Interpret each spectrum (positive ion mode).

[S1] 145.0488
strong (>30%): 56.964 83.012 [C4H3O2+ (C2H6O2 lost)] 84.959 99.043 [C5H7O2+ (CH2O2 lost)]
medium (5-30%): 53.038 [C4H5+ (C2H4O4 lost)] 55.017 [C3H3O+ (C3H6O3 lost)] 57.033 [C3H5O+ (C3H4O3 lost)] 61.028 [C2H5O2+ (C4H4O2 lost)] 69.033 [C4H5O+ (C2H4O3 lost)] 71.049 [C4H7O+ (C2H2O3 lost)] 81.033 [C5H5O+ (CH2O2 + H2O lost)] 85.028 [C4H5O2+ (C2H4O2 lost)] 97.028 [C5H5O2+ (CH4O2 lost)] 98.986 102.969 116.996 117.069 127.038 [C6H7O3+ (H2O lost)]
Annotation: The ion is C6H9O4+. Confidence 0.99. RT 67 s.

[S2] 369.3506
strong (>30%): 73.046 81.069 [C6H9+] 91.057 95.085 [C7H11+] 109.100 [C8H13+] 135.116 [C10H15+] 147.116 [C11H15+] 148.119 161.131 [C12H17+] 285.008
medium (5-30%): 67.054 [C5H7+] 69.069 [C5H9+] 83.085 [C6H11+] 110.104 121.100 [C9H13+] 123.116 [C9H15+] 136.119 162.135
Annotation: The ion is C27H45+. This scan alone may not settle the call. Confidence 0.98. RT 67 s.
Chance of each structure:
Cholestan-3-One, CC(C)CCCC(C)C1CCC2C3CCC4CC(=O)CCC4(C)C3CCC12C as [M+H-H2O]+: 0.16
5-beta-cholestan-3-beta,6-beta-diol, CC(C)CCCC(C)C1CCC2C3CC(O)C4CC(O)CCC4(C)C3CCC12C as [M+H-2H2O]+: 0.06
5beta-cholestane-3alpha,7alpha-diol, CC(C)CCCC(C)C1CCC2C3C(O)CC4CC(O)CCC4(C)C3CCC12C as [M+H-2H2O]+: 0.06
5alpha-Hydroxycholesterol, CC(C)CCCC(C)C1CCC2C3CCC4(O)CC(O)CCC4(C)C3CCC12C as [M+H-2H2O]+: 0.05
CC(C)CCCC(C)C1CCC2C3CCC4CC(O)CC(O)C4(C)C3CCC12C as [M+H-2H2O]+: 0.05
other: 0.62

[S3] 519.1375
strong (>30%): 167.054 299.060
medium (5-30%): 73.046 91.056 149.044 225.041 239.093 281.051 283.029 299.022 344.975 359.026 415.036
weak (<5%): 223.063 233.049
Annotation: Reads as siloxane background ion. Confidence 0.95. RT 67 s.

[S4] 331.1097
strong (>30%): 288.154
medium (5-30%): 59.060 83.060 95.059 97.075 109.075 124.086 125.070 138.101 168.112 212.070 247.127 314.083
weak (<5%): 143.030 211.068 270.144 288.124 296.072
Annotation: Likely formula C11H20N2O8 ([M+Na]+, ion C11H20N2NaO8+). Some main peaks are unassigned, so the spectrum may be mixed. RT 68 s.

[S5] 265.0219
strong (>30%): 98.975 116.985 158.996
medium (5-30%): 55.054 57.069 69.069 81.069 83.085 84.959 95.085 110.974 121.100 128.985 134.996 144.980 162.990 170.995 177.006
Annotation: Reads as calcium adduct ion (CaC7H13O8+). This scan alone may not settle the call. Confidence 0.90. RT 68 s.

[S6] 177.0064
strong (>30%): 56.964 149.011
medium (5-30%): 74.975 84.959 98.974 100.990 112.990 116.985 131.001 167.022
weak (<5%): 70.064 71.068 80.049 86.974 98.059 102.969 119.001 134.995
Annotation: Reads as calcium adduct ion (CaC4H9O5+). Confidence 0.90. RT 69 s.

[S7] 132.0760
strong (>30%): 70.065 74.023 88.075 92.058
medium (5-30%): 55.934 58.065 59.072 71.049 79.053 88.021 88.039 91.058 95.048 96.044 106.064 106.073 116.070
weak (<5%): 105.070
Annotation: The ion is C4H10N3O2+. This scan alone may not settle the call. RT 69 s.

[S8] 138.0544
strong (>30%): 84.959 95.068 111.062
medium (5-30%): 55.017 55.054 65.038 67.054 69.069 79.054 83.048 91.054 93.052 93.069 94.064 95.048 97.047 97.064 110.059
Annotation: The ion is C7H8NO2+. Some main peaks are unassigned, so the spectrum may be mixed. RT 69 s.

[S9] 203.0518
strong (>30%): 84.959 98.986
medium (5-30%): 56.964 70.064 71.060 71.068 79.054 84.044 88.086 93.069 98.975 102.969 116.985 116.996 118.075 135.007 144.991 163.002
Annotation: Reads as calcium adduct ion (CaC6H15N2OS+). Confidence 0.66. RT 69 s.

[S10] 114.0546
strong (>30%): 68.049 [C4H6N+ (CH2O2 lost)] 72.044 [C3H6NO+ (C2H2O lost)] 86.071
medium (5-30%): 70.065 [C4H8N+ (CO2 lost)] 96.080 104.081
weak (<5%): 55.018 [C3H3O+ (C2H5NO lost)] 55.054 58.028 58.065 [C3H8N+ (C2O2 lost)] 69.033 [C4H5O+ (CH3NO lost)] 69.069 71.032 96.044
Annotation: Likely formula C5H7NO2 ([M+H]+, ion C5H8NO2+). Confidence 0.82. RT 70 s.

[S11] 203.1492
strong (>30%): 70.064 [C4H8N+]
medium (5-30%): 71.060 [C3H7N2+] 72.080 [C4H10N+] 88.086 [C3H10N3+] 116.070 [C5H10NO2+ (C3H9N3 lost)] 158.128 [C7H16N3O+ (CH3NO lost)] 203.149 [C8H19N4O2+ (precursor)]
weak (<5%): 112.086 115.086 133.096 158.091 172.107
Annotation: [M+H]+ of C8H18N4O2; best candidate, uncertain: Symmetric dimethylarginine, CN=C(NC)NCCCC(N)C(=O)O. Confidence 0.52. RT 70 s.
Chance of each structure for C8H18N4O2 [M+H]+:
Symmetric dimethylarginine, CN=C(NC)NCCCC(N)C(=O)O: 0.52
N,N-dimethylarginine, [H]N=C(NCCCC(N)C(=O)O)N(C)C: 0.12
other: 0.36

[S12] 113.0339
strong (>30%): 70.028 [C3H4NO+ (HNCO lost)] 96.007 [C4H2NO2+ (NH3 lost)] 113.034 [C4H5N2O2+ (precursor)]
medium (5-30%): 56.964 67.054 68.012 [C3H2NO+ (CH3NO lost)] 68.049 70.064 95.023 [C4H3N2O+ (H2O lost)]
weak (<5%): 53.002 53.038 55.017 56.049 57.033 67.017 71.049 95.012 96.043
Annotation: [M+H]+ of C4H4N2O2; best candidate, uncertain: Uracil, O=c1cc[nH]c(=O)[nH]1. Confidence 0.60. RT 70 s.
Chance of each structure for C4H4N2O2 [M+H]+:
Uracil, O=c1cc[nH]c(=O)[nH]1: 0.60
other: 0.40

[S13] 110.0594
strong (>30%): 56.049 [C3H6N+ (C3H2O lost)] 82.064 [C5H8N+ (CO lost)] 83.060 93.044 110.059 [C6H8NO+ (precursor)]
medium (5-30%): 54.033 [C3H4N+ (C3H4O lost)] 55.054 [C4H7+ (C2HNO lost)] 65.038 [C5H5+ (CH3NO lost)] 67.041 67.054 [C5H7+ (HNCO lost)] 80.049 [C5H6N+ (CH2O lost)] 81.044 82.052 92.049 [C6H6N+ (H2O lost)]
weak (<5%): 53.038 [C4H5+ (C2H3NO lost)] 55.017 [C3H3O+ (C3H5N lost)] 66.033 [C4H4N+ (C2H4O lost)] 68.049 [C4H6N+ (C2H2O lost)]
Annotation: Likely formula C6H7NO ([M+H]+, ion C6H8NO+). Confidence 0.86. RT 71 s.

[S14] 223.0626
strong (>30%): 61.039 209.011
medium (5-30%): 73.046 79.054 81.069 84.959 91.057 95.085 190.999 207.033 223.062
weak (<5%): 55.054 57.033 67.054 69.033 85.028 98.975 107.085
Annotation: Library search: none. No confident formula. Small ions: 95.085 C7H11+, 81.069 C6H9+, 79.054 C6H7+. RT 72 s.

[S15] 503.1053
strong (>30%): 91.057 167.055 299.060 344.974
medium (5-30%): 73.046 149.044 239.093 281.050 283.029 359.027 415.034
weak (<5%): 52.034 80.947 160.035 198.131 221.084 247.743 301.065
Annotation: Reads as siloxane background ion. Confidence 0.95. RT 72 s.

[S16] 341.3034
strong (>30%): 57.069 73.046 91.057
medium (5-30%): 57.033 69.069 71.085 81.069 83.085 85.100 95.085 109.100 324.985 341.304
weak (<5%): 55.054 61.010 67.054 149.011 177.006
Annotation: The ion is C21H41O3+. This scan alone may not settle the call. Some main peaks are unassigned, so the spectrum may be mixed. RT 72 s.

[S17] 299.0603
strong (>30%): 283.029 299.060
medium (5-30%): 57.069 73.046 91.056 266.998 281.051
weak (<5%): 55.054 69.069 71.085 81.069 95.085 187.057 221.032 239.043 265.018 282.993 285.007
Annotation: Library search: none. No confident formula. Small ions: 95.085 C7H11+, 81.069 C6H9+, 71.085 C5H11+, 69.069 C5H9+, 57.069 C4H9+. RT 72 s.

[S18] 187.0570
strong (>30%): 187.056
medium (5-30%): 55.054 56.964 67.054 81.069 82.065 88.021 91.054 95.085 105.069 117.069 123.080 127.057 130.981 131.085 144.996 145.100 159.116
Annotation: Tentative composition C6H12NaO5+. This spectrum alone may not be enough to confirm it. RT 73 s.

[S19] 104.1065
strong (>30%): 58.065 [C3H8N+ (C2H6O lost)] 60.080 [C3H10N+ (C2H4O lost)] 104.106 [C5H14NO+ (precursor)]
weak (<5%): 59.072
Annotation: [M]+ of C5H14NO; a weak lead is Choline, C[N+](C)(C)CCO or something close to it. Class: Organonitrogen compounds. Confidence 0.62. RT 73 s.
Chance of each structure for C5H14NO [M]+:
Choline, C[N+](C)(C)CCO: 0.46
other: 0.54

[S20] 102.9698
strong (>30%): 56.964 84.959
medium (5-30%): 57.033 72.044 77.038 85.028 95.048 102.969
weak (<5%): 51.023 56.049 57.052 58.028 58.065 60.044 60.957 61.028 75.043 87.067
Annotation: Reads as calcium adduct ion (CaCH3O3+). Confidence 0.91. RT 74 s.

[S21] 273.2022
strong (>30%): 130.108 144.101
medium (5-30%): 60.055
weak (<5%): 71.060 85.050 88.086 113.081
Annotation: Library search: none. No confident formula. RT 75 s.

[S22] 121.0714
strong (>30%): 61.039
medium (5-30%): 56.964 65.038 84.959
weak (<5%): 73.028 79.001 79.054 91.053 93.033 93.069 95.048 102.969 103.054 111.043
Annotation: The ion is C2H9N4O2+. This scan alone may not settle the call. Confidence 0.94. RT 75 s.

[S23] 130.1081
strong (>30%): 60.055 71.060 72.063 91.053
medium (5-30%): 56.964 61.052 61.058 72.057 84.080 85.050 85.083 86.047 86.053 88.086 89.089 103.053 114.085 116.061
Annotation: Likely formula C4H11N5 ([M+H]+, ion C4H12N5+). Some main peaks are unassigned, so the spectrum may be mixed. RT 75 s.

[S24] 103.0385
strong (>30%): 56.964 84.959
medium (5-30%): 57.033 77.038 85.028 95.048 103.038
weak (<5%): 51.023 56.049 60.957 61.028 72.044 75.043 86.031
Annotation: Tentative composition C4H7O3+. This spectrum alone may not be enough to confirm it. Some main peaks are unassigned, so the spectrum may be mixed. RT 75 s.

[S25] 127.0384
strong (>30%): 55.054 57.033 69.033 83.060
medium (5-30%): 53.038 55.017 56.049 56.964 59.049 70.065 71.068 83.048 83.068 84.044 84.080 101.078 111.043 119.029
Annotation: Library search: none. No confident formula. Mass differences fit CO2 to 83.048, C2H2O3 to 53.038. Small ions: 111.043 C6H7O2+, 83.048 C5H7O+, 69.033 C4H5O+, 57.033 C3H5O+, 55.054 C4H7+, 55.017 C3H3O+, 53.038 C4H5+. RT 75 s.

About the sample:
Source: Homo sapiens
Mass spectrometer: Orbitrap Fusion Lumos
Method: C18 HSS T3, positive mode
Group: suite 1 material A
Material: plasma (NIST RM 8231 suite)
Extract: cold ethanol protein precipitation
Data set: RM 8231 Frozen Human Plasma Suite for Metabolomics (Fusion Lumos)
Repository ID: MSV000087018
